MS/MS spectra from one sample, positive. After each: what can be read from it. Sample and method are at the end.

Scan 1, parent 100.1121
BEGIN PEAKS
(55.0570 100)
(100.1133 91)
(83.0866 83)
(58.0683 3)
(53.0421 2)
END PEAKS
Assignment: The ion is C6H14N+. Eluted at 1.1 min.

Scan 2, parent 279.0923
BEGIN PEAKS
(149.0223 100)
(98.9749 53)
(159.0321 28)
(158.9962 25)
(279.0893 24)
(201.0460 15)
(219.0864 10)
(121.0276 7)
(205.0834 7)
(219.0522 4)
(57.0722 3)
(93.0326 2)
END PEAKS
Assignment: The ion is C18H16OP+. Much of the strong signal is not assigned to this ion. Eluted at 1.1 min.

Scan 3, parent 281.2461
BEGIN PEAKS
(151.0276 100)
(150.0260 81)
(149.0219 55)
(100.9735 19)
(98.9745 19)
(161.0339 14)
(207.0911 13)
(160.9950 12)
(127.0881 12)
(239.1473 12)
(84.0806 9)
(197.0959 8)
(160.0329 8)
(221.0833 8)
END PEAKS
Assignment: Ion formula probably C18H33O2+. This scan alone may not settle the call. Much of the strong signal is not assigned to this ion. Eluted at 1.1 min.

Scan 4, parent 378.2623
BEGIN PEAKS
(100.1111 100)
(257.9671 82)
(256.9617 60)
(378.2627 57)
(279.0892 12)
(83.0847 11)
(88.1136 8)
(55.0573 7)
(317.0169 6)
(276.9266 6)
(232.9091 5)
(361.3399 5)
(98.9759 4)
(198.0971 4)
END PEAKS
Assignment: C22H36NO4+; most likely C22H35NO4 as [M+H]+. No structure assigned. Eluted at 1.1 min.

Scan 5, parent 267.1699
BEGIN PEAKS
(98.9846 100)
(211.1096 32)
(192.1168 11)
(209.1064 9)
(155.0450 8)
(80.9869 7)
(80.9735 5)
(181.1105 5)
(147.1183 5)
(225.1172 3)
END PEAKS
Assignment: Candidate ion formulas, none certain: C12H28O4P+ (score 0.21, explains 50%). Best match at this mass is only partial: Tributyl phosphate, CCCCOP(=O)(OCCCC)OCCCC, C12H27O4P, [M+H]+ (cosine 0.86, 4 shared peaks). Eluted at 1.2 min.

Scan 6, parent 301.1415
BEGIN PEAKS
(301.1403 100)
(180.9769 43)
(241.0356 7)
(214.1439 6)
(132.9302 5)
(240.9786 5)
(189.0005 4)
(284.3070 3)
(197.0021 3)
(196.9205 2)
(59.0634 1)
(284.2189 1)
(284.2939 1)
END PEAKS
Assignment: The ion is C16H22NaO4+. This ion alone may not settle the call. Eluted at 1.2 min.

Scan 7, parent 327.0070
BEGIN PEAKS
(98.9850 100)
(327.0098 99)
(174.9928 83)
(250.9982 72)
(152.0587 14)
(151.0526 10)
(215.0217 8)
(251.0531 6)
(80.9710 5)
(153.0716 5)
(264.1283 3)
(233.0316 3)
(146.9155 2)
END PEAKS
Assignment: C9H19Cl3O4P+; most likely C9H18Cl3O4P as [M+H]+. No structure assigned. Eluted at 1.2 min.

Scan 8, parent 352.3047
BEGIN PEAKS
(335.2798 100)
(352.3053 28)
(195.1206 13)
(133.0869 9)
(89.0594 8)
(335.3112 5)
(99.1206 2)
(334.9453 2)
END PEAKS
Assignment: Ion formula probably C18H42NO5+. The call may need more than this one scan. Estimated probability 0.61. Eluted at 1.2 min.
Candidates for C18H38O5 [M+NH4]+, with the chance of each: 2-[2-[2-(2-decoxyethoxy)ethoxy]ethoxy]ethanol, CCCCCCCCCCOCCOCCOCCOCCO 0.17; 2-[2-[2-(2-decan-2-yloxyethoxy)ethoxy]ethoxy]ethanol, CCCCCCCCC(C)OCCOCCOCCOCCO 0.10; something else 0.73
Assigned peaks: 352.3053: precursor; 335.2798: C18H39O5+

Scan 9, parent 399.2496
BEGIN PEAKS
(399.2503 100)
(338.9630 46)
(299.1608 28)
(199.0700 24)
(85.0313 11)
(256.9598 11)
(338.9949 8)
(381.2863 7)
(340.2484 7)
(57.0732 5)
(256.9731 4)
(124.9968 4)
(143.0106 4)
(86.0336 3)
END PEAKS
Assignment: The ion is C18H40O7P+. This scan alone may not settle the call. Eluted at 1.2 min.

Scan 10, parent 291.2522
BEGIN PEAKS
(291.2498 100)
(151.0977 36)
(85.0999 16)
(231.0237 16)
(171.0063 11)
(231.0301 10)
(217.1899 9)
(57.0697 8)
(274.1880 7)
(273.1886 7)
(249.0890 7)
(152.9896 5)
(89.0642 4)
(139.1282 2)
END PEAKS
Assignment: C16H35O4+; most likely C16H34O4 as [M+H]+. No structure assigned. Eluted at 1.2 min.

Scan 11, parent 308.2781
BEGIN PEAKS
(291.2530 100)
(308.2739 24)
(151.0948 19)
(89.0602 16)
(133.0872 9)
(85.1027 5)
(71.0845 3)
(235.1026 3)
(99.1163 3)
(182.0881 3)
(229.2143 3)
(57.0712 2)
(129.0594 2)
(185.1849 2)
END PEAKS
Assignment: Fragments with one fitting formula: 89.0602 C4H9O2+. Possible markers: 89.0602 (polyethylene glycol unit). No confident formula. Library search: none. Eluted at 1.2 min.

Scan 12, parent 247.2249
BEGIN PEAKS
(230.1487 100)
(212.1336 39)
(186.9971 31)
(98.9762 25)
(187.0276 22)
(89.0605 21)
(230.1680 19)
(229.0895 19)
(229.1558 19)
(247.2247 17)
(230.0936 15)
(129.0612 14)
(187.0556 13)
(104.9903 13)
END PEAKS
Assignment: Ion formula probably C14H31O3+. This scan alone may not settle the call. Much of the strong signal is not assigned to this ion. Eluted at 1.3 min.

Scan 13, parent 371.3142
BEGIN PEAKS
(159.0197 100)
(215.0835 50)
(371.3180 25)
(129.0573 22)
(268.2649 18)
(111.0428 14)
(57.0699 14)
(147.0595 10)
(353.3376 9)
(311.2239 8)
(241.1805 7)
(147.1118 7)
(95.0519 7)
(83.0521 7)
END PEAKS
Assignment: The ion is C22H43O4+. This scan alone may not settle the call. Eluted at 1.4 min.

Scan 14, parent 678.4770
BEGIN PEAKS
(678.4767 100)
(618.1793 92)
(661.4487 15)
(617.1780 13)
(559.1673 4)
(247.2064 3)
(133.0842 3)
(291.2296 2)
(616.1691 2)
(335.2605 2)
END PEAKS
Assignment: Ion formula probably C35H68NO11+. Eluted at 1.4 min.

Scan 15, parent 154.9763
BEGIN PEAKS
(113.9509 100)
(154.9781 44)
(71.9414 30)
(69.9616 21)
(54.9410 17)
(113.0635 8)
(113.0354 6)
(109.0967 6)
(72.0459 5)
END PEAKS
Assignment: Likely inorganic or metal-containing ion. Estimated probability 0.80. Eluted at 1.4 min.

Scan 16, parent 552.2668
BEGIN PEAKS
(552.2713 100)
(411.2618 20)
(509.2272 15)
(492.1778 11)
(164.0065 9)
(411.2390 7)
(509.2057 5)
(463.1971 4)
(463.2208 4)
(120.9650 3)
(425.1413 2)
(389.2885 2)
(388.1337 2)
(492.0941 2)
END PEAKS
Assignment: Ion formula probably C26H44NNaO8P+. Eluted at 1.5 min.
Assigned peaks: 552.2713: precursor; 509.2272: C24H39NaO8P+; 164.0065: C6H5NaO4+•

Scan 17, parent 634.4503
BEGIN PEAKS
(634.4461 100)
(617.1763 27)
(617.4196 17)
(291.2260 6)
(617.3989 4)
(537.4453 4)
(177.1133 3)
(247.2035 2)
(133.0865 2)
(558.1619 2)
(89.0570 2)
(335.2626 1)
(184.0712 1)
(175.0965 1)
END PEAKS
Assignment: The ion is C33H64NO10+. Eluted at 1.5 min.

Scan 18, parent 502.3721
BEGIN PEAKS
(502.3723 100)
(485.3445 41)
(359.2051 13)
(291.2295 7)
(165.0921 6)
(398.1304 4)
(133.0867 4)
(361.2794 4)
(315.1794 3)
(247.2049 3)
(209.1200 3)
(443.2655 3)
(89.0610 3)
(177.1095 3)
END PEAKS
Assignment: C27H52NO7+; most likely C27H48O7 as [M+NH4]+. No structure assigned. Class: Benzene and substituted derivatives. Estimated probability 0.88. Eluted at 1.6 min.
Candidates for C27H48O7 [M+NH4]+, with the chance of each: CCCCCCC(C)(C)c1ccc(OCCOCCOCCOCCOCCOCCO)cc1 0.13; CCCCCCCCCc1ccc(OCCOCCOCCOCCOCCOCCO)cc1 0.12; something else 0.75
Assigned peaks: 502.3723: precursor; 485.3445: C27H49O7+; 359.2051: C18H31O7+; 315.1794: C16H27O6+; 247.2049: C17H27O+

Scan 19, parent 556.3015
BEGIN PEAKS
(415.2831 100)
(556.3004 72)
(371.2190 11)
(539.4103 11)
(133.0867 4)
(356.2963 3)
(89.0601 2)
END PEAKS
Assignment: Ion formula probably C28H47NO8P+. Estimated probability 0.75. Eluted at 1.6 min.
Assigned peaks: 556.3004: precursor; 415.2831: C26H39O4+

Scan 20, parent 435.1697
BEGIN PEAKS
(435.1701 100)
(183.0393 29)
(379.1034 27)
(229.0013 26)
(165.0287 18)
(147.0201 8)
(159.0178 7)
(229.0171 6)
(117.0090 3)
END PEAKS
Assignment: C19H33O7P2+; most likely C19H32O7P2 as [M+H]+. No structure assigned. Estimated probability 0.80. Eluted at 1.9 min.
Candidates for C19H32O7P2 [M+H]+, with the chance of each: CC(C)(C)c1ccc(OP2OCC(CO)(COP(O)O)CO2)c(C(C)(C)C)c1 (in silico) 0.18; something else 0.82
Assigned peaks: 435.1701: precursor; 379.1034: C15H25O7P2+; 229.0171: C9H11O3P2+; 229.0013: C5H11O6P2+; 147.0201: C5H8O3P+

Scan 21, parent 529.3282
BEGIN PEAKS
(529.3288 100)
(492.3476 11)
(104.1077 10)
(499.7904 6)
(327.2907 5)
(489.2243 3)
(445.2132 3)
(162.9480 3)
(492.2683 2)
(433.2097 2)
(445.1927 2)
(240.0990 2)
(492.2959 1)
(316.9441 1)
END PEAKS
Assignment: Fragments with one fitting formula: 104.1077 C5H14NO+. Possible markers: 104.1077 (choline). No confident formula. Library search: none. Eluted at 1.9 min.

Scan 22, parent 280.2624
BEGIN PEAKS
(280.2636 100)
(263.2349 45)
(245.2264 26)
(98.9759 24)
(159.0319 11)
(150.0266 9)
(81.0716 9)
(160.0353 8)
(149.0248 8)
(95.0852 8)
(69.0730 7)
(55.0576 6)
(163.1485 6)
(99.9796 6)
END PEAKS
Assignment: Ion formula probably C18H34NO+. Eluted at 2.1 min.

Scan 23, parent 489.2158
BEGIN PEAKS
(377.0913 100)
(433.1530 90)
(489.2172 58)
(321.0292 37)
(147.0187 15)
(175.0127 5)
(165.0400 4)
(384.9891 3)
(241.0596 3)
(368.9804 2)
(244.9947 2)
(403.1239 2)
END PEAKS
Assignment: Ion formula probably C23H39O7P2+. This ion alone may not settle the call. Estimated probability 0.79. Eluted at 2.1 min.
Assigned peaks: 489.2172: precursor; 433.1530: C19H31O7P2+; 377.0913: C15H23O7P2+; 321.0292: C11H15O7P2+

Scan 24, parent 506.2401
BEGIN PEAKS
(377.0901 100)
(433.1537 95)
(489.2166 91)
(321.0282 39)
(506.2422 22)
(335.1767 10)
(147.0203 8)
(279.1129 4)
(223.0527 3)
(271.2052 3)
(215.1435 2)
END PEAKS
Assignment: C23H42NO7P2+; most likely C23H38O7P2 as [M+NH4]+. No structure assigned. Estimated probability 0.81. Eluted at 2.2 min.
Candidates for C23H38O7P2 [M+NH4]+, with the chance of each: CC(C)(C)c1cc(C(C)(C)C)c(OP2OCC3(CO2)COP(=O)(O)OC3)c(C(C)(C)C)c1 (in silico) 0.18; something else 0.82
Assigned peaks: 506.2422: precursor; 489.2166: C23H39O7P2+; 433.1537: C19H31O7P2+; 377.0901: C15H23O7P2+; 335.1767: C19H28O3P+; 321.0282: C11H15O7P2+; 147.0203: C5H8O3P+

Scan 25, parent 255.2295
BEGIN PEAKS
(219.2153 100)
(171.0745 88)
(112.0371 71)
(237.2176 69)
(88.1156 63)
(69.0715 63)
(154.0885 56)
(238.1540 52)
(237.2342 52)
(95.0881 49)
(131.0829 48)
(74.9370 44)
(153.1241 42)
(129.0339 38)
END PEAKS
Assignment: Mass differences fit H2O to 237.2176. No confident formula. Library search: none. Eluted at 2.2 min.

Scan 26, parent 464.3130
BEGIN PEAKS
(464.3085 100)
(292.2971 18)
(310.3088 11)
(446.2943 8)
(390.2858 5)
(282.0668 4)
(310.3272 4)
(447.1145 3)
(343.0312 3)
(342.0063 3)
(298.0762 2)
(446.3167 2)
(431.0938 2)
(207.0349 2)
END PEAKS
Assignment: Tentatively the lipid LPE O-18:2 (C23H46NO6P, [M+H]+). Estimated probability 0.66. Eluted at 2.2 min.
Assigned peaks: 464.3085: precursor; 310.3088: C20H40NO+; 292.2971: C20H38N+

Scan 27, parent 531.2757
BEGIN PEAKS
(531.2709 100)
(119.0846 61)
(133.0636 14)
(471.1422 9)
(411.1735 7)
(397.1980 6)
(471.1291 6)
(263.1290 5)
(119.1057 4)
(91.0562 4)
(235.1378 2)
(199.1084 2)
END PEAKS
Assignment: Ion formula probably C33H39O6+. This ion alone may not settle the call. Estimated probability 0.67. Eluted at 2.2 min.
Assigned peaks: 531.2709: precursor; 397.1980: C24H29O5+; 263.1290: C15H19O4+; 133.0636: C9H9O+; 119.1057: C6H15O2+; 119.0846: C9H11+

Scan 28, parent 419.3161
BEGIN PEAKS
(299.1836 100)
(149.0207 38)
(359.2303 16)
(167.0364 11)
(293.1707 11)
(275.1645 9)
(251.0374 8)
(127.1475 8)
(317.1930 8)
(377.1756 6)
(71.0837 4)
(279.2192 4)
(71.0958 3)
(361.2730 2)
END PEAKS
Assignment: Ion formula probably C26H43O4+. This scan alone may not settle the call. Much of the strong signal is not assigned to this ion. Eluted at 2.3 min.

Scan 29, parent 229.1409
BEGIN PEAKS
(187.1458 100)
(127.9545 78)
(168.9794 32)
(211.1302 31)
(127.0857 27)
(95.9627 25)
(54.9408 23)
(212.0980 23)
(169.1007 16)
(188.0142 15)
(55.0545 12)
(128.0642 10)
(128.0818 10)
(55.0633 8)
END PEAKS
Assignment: Mass differences fit H2O to 211.1302. No confident formula. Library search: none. Eluted at 2.4 min.

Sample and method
Organism: Homo sapiens
Sample metadata: material: plasma
Data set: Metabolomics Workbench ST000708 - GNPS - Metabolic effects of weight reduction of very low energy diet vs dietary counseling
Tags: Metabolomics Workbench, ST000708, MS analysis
